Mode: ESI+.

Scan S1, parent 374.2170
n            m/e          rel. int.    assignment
1            62.061       0.056        C2H8NO+
2            74.097       0.079        C4H12N+
3            80.948       0.214
4            81.070       0.097        C6H9+
5            82.945       0.103
6            84.081       0.066        C5H10N+
7            102.092      1.000        C5H12NO+
8            123.117      0.175        C9H15+
9            127.016      0.121
10           128.107      0.042        C7H14NO+
11           148.997      0.046
12           249.050      0.043
13           256.820      0.041
14           274.128      0.097        C12H20NO6+ (loss of C6H12O)
15           374.217      0.604        C18H32NO7+ (precursor)
Annotation: Likely formula C18H31NO7 ([M+H]+, ion C18H32NO7+). RT 0.7 min.

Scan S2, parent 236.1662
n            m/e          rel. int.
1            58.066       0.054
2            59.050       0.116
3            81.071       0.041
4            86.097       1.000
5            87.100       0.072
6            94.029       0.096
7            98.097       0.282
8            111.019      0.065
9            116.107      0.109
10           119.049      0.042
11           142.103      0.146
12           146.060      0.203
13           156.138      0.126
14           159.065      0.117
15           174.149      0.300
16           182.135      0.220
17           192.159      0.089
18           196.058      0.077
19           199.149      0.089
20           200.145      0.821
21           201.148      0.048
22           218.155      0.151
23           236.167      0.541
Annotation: Mass differences fit 2 H2O to 200.145, 3 H2O to 182.135. By mass alone: 98.097 C6H12N+, 86.097 C5H12N+, 59.050 C3H7O+, 58.066 C3H8N+. Possible markers: 86.097 (leucine or isoleucine immonium). RT 0.7 min.

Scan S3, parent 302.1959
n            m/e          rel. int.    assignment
1            59.061       0.047
2            62.061       0.054        C2H8NO+
3            81.071       0.103        C6H9+
4            84.081       0.051        C5H10N+
5            85.029       0.046        C4H5O2+
6            88.113       0.049        C5H14N+
7            102.092      1.000        C5H12NO+
8            123.117      0.290        C9H15+ (loss of C6H13NO5)
9            128.107      0.041        C7H14NO+ (loss of C8H14O4)
10           202.107      0.064        C9H16NO4+ (loss of C6H12O)
11           212.058      0.042
12           213.054      0.117
13           231.064      0.049
14           241.097      0.048
15           255.113      0.062
16           302.196      0.807        C15H28NO5+ (precursor)
Annotation: [M+H]+ of C15H27NO5; best candidate, uncertain: CC1(C)CC(OC(=O)CCC(=O)O)CC(C)(C)N1CCO. RT 0.7 min.
Candidates for C15H27NO5 [M+H]+, with the chance of each: CC1(C)CC(OC(=O)CCC(=O)O)CC(C)(C)N1CCO, p=0.61; CC1(C)CC(O)CC(C)(C)N1CCOC(=O)CCC(=O)O, p=0.05; CCON1C(C)(C)CC(OC(=O)CCC(=O)O)CC1(C)C, p=0.04; CC(O)N1C(C)(C)CC(OC(=O)CCC(=O)O)CC1(C)C, p=0.03; other, p=0.27

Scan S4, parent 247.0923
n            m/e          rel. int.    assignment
1            56.050       0.085        C3H6N+ (loss of C6H9NO6)
2            60.082       0.058        C3H10N+ (loss of C6H5NO6)
3            84.081       0.066        C5H10N+ (loss of C4H5NO6)
4            85.029       0.615        C4H5O2+ (loss of C5H10N2O4)
5            86.032       0.050
6            88.040       0.074        C3H6NO2+ (loss of C6H9NO4)
7            102.055      0.456        C4H8NO2+ (loss of C5H7NO4)
8            116.071      0.201        C5H10NO2+ (loss of C4H5NO4)
9            124.087      0.280
10           127.015      0.050
11           132.066      0.109        C5H10NO3+ (loss of C4H5NO3)
12           143.081      0.151        C6H11N2O2+ (loss of C3H4O4)
13           171.076      0.589        C7H11N2O3+ (loss of C2H4O3)
14           183.041      0.045        C7H7N2O4+ (loss of C2H8O2)
15           187.097      0.089
16           205.068      1.000
17           206.072      0.146
18           229.081      0.043
19           230.089      0.166        C9H14N2O5+•
20           247.092      0.924        C9H15N2O6+ (precursor)
Annotation: Ion formula probably C9H15N2O6+. This spectrum alone may not be enough to confirm it. RT 0.7 min.

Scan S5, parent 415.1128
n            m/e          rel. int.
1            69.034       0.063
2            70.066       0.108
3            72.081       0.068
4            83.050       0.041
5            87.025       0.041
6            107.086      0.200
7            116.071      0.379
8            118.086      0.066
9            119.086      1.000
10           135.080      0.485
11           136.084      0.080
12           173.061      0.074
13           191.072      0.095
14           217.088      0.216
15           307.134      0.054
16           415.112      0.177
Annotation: By mass alone: 119.086 C9H11+, 118.086 C5H12NO2+, 116.071 C5H10NO2+, 107.086 C8H11+, 72.081 C4H10N+, 70.066 C4H8N+, 69.034 C4H5O+. Formula candidates: C20H19N2O8+, score 0.48. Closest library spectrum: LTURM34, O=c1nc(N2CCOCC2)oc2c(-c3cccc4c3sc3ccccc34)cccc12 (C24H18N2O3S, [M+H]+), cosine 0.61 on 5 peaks; too weak to name it. RT 0.7 min.

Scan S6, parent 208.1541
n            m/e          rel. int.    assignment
1            58.066       0.158        C3H8N+ (loss of C6H14O4)
2            59.050       0.082        C3H7O+ (loss of C6H15NO3)
3            70.066       0.174        C4H8N+ (loss of C5H14O4)
4            74.061       0.070        C3H8NO+ (loss of C6H14O3)
5            80.948       0.081
6            82.946       0.070
7            88.076       0.092        C4H10NO+ (loss of C5H12O3)
8            96.081       0.037        C6H10N+ (loss of C3H12O4)
9            114.092      0.030        C6H12NO+ (loss of C3H10O3)
10           120.081      0.037        C8H10N+ (loss of CH12O4)
11           132.102      0.077        C6H14NO2+ (loss of C3H8O2)
12           146.118      0.463        C7H16NO2+ (loss of C2H6O2)
13           147.121      0.020
14           149.023      0.148
15           150.112      0.106        C6H16NO3+ (loss of C3H6O)
16           166.050      0.023
17           208.154      1.000        C9H22NO4+ (precursor)
Annotation: Likely formula C9H21NO4 ([M+H]+, ion C9H22NO4+). RT 0.7 min.

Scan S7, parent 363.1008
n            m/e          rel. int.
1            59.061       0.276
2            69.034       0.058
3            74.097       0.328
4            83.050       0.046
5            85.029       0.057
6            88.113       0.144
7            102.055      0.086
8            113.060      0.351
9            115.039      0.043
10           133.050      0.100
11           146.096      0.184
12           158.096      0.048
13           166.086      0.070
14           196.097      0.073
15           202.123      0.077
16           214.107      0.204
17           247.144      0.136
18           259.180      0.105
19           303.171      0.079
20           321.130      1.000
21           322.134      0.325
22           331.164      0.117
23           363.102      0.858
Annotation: By mass alone: 146.096 C10H12N+, 102.055 C4H8NO2+, 88.113 C5H14N+, 85.029 C4H5O2+, 74.097 C4H12N+, 69.034 C4H5O+, 59.061 C2H7N2+. RT 0.7 min.

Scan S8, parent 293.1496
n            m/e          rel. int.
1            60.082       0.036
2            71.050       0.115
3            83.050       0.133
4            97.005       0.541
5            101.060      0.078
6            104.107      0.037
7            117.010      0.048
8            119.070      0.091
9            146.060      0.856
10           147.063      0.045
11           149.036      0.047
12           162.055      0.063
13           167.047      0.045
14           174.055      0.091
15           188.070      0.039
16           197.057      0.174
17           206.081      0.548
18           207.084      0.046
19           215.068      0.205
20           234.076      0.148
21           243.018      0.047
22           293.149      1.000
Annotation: Probably not a sample metabolite as such: calcium adduct ion, CaC9H25N4O4+. RT 0.7 min.

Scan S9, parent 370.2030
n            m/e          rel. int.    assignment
1            59.061       0.276
2            69.034       0.051        C4H5O+
3            74.097       0.070        C4H12N+
4            80.948       0.364
5            83.050       0.107        C5H7O+
6            88.113       0.100        C5H14N+
7            89.060       0.108
8            90.055       0.178        C3H8NO2+
9            101.060      0.056        C5H9O2+
10           107.086      0.300        C8H11+
11           114.066      0.135
12           119.086      0.197        C9H11+
13           126.128      0.085        C8H16N+
14           127.016      0.066
15           129.055      0.076        C6H9O3+
16           133.086      0.058
17           135.021      0.068
18           135.080      1.000        C9H11O+
19           136.084      0.098
20           138.906      0.077
21           173.061      0.110        C11H9O2+ (loss of C11H19NO2)
22           196.865      0.065
23           254.823      0.085
24           325.145      0.232        C20H21O4+ (loss of C2H7N)
Annotation: Ion formula probably C22H28NO4+. RT 0.7 min.

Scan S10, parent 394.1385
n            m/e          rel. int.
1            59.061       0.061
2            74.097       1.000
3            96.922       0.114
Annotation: By mass alone: 74.097 C4H12N+, 59.061 C2H7N2+. Formula candidates: C21H20N3O5+, score 0.33; C19H19F3N3O3+, score 0.16. RT 0.7 min.

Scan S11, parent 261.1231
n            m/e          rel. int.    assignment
1            58.066       0.076        C3H8N+
2            59.074       0.018
3            60.082       0.042        C3H10N+
4            82.945       0.012
5            85.029       0.029        C4H5O2+ (loss of C10H12N2O)
6            104.107      0.012
7            117.010      0.011
8            130.065      0.057        C9H8N+ (loss of C5H9NO3)
9            146.060      0.039        C9H8NO+ (loss of C5H9NO2)
10           158.060      0.260        C10H8NO+ (loss of C4H9NO2)
11           159.063      0.022
12           165.031      0.013
13           174.055      0.032        C10H8NO2+ (loss of C4H9NO)
14           183.042      0.028
15           202.050      0.019        C11H8NO3+ (loss of C3H9N)
16           229.002      0.019
17           261.124      1.000        C14H17N2O3+ (precursor)
Annotation: Ion formula probably C14H17N2O3+. RT 0.7 min.

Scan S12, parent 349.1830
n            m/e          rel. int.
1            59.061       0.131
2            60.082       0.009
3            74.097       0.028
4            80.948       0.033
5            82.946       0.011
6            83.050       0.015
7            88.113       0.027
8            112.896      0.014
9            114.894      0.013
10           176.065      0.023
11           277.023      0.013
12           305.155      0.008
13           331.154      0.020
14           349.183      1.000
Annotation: By mass alone: 88.113 C5H14N+, 83.050 C5H7O+, 74.097 C4H12N+, 60.082 C3H10N+, 59.061 C2H7N2+. RT 0.7 min.

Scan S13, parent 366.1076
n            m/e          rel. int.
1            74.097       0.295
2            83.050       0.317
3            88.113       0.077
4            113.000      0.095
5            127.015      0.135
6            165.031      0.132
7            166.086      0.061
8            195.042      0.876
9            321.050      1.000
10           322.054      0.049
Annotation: Mass differences fit C2H7N to 321.050. By mass alone: 88.113 C5H14N+, 83.050 C5H7O+, 74.097 C4H12N+. RT 0.7 min.

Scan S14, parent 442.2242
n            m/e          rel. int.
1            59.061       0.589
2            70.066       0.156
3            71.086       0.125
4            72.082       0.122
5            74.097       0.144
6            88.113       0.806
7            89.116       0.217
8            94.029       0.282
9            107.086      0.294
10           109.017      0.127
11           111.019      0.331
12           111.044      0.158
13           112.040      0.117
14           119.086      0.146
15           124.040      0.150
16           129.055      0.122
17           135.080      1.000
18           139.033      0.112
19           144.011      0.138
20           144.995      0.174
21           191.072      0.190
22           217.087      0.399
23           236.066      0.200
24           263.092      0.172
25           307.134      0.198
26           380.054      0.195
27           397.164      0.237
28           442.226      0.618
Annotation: By mass alone: 119.086 C9H11+, 112.040 C5H6NO2+, 111.019 C4H3N2O2+, 107.086 C8H11+, 88.113 C5H14N+, 74.097 C4H12N+, 72.082 C4H10N+, 71.086 C5H11+, 70.066 C4H8N+, 59.061 C2H7N2+. Possible markers: 70.066 (proline immonium). RT 0.7 min.

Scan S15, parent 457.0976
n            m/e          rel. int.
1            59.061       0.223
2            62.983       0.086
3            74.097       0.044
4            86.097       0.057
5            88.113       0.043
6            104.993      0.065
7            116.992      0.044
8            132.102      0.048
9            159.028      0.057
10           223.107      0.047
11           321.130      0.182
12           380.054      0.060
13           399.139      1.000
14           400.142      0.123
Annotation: By mass alone: 86.097 C5H12N+, 59.061 C2H7N2+. RT 0.7 min.

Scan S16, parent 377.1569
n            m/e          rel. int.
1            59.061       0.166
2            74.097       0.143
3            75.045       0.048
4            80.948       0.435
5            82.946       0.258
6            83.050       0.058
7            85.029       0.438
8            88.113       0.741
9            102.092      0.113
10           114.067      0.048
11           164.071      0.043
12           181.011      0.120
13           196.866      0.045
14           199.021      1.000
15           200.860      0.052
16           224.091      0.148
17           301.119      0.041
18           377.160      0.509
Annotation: By mass alone: 88.113 C5H14N+, 85.029 C4H5O2+, 83.050 C5H7O+, 74.097 C4H12N+, 59.061 C2H7N2+. RT 0.7 min.

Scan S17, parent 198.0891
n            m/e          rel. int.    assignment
1            60.082       0.136        C3H10N+ (loss of C3H7O4P)
2            86.097       0.711        C5H12N+ (loss of CH5O4P)
3            113.000      0.089        CH6O4P+ (loss of C5H11N)
4            139.015      1.000        C3H8O4P+ (loss of C3H9N)
5            184.073      0.057
6            198.089      0.822        C6H17NO4P+ (precursor)
Annotation: Composition C6H17NO4P+; not identified further. RT 0.6 min.
Candidates for C6H16NO4P [M+H]+, with the chance of each: 2-[hydroxy(methoxy)phosphoryl]oxyethyl-trimethylazanium, COP(=O)([O-])OCC[N+](C)(C)C, p=0.30; other, p=0.70

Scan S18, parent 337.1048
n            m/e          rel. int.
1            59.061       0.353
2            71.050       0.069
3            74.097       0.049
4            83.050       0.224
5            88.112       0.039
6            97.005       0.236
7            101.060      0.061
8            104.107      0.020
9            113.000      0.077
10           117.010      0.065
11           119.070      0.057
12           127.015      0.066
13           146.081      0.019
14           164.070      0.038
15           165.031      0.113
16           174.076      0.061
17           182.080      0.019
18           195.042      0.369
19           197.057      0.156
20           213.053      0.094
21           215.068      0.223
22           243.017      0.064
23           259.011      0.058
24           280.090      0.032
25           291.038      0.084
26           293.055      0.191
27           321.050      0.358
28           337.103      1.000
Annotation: By mass alone: 146.081 C6H12NO3+, 119.070 C5H11O3+, 104.107 C5H14NO+, 101.060 C5H9O2+, 88.112 C5H14N+, 74.097 C4H12N+, 59.061 C2H7N2+. RT 0.7 min.

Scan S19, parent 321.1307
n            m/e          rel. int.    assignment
1            55.055       0.012        C4H7+
2            71.050       0.012        C4H7O+
3            83.050       0.122        C5H7O+
4            113.000      0.053
5            127.016      0.074        C7H4NaO+ (loss of C8H18O5)
6            165.031      0.056
7            195.042      0.276
8            196.045      0.015
9            321.131      1.000        C15H22NaO6+ (precursor)
Annotation: Likely formula C15H22O6 ([M+Na]+, ion C15H22NaO6+). This ion alone may not settle the call. RT 0.6 min.

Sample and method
Organism: Homo sapiens
Preparation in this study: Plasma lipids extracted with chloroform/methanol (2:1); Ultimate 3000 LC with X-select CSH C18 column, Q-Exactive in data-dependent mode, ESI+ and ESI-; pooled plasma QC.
Extract: chloroform/methanol (2:1)
Material: plasma
Study: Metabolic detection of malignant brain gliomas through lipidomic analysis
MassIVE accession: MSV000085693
